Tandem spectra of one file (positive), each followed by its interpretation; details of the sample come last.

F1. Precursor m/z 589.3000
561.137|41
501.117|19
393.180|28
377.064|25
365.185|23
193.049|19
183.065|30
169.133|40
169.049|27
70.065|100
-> Ion C33H41N4O6+, likely [M+H]+ of C33H40N4O6; structure open. Class: Peptidomimetics. This scan alone may not settle the call. Confidence 0.92. RT = 6.2 min.
Chance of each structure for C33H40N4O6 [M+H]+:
CC(C)C1NC(=O)C2CCCN2C(=O)C(Cc2ccccc2)NC(=O)C(Cc2ccccc2)OC(=O)C2CCCN2C1=O (in silico) (0.19)
not listed (0.81)
Annotated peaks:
m/z 70.065 C4H8N+
m/z 169.049 C8H9O4+
m/z 169.133 C9H17N2O+
m/z 183.065 C9H11O4+
m/z 193.049 C10H9O4+
m/z 365.185 C22H25N2O3+
m/z 377.064 C19H11N3O6+•
m/z 393.180 C23H25N2O4+

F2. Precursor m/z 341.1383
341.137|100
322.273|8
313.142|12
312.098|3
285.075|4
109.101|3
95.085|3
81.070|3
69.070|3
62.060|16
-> Mass differences fit CO to 313.142, C4H8 to 285.075. Small ions: 109.101 C8H13+, 95.085 C7H11+, 81.070 C6H9+, 69.070 C5H9+, 62.060 C2H8NO+. RT = 6.2 min

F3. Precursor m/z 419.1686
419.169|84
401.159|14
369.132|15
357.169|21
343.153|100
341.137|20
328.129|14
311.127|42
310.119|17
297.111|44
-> Ion C22H27O8+, likely [M+H]+ of C22H26O8; structure open. Confidence 0.84. RT = 6.2 min.
Annotated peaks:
m/z 297.111 C18H17O4+
m/z 310.119 C19H18O4+•
m/z 311.127 C19H19O4+
m/z 328.129 C19H20O5+•
m/z 341.137 C20H21O5+ loss of C2H6O3
m/z 343.153 C20H23O5+ loss of C2H4O3
m/z 357.169 C21H25O5+ loss of CH2O3
m/z 369.132 C21H21O6+ loss of CH6O2
m/z 401.159 C22H25O7+ loss of H2O
m/z 419.169 C22H27O8+ (precursor)

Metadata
Species: Alternaria
Instrument: Q Exactive
Time: 3 weeks
Material: fungal culture extract
Method: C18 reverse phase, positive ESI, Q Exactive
Extract: ethyl acetate
Title: Chemical and Genetic Fungal Diversity
Keywords: LCMS, ALTERNARIA
